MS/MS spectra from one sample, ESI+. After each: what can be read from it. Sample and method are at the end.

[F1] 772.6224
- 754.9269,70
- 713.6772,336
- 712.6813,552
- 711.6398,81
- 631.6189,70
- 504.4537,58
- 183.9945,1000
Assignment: Best ion formula, uncertain: C44H87NO7P+. This scan alone may not settle the call. Eluted at 66.2 min.

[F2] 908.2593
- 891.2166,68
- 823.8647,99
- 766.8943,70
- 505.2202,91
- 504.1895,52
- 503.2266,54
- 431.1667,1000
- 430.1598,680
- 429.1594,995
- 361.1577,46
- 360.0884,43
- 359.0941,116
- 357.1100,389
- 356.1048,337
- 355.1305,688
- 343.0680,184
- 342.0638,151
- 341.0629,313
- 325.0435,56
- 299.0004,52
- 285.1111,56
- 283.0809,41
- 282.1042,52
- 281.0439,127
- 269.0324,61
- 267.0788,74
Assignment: Reads as siloxane background ion. This scan alone may not settle the call. Eluted at 66.4 min.

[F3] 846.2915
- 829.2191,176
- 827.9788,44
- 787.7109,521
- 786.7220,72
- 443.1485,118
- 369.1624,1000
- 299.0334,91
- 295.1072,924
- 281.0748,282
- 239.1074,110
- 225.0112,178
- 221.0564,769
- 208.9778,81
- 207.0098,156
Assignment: Reads as siloxane background ion. This scan alone may not settle the call. Eluted at 66.5 min.

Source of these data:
Sample origin: Homo sapiens
Instrument: LTQ Orbitrap Velos
Study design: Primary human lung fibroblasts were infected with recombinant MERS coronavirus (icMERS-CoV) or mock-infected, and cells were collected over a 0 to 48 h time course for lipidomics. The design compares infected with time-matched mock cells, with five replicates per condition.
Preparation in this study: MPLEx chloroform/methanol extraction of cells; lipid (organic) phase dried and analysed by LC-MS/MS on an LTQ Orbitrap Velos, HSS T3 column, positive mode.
Material: primary lung fibroblasts
Time: 36 h
Treatment: icMERS-CoV infection
Method: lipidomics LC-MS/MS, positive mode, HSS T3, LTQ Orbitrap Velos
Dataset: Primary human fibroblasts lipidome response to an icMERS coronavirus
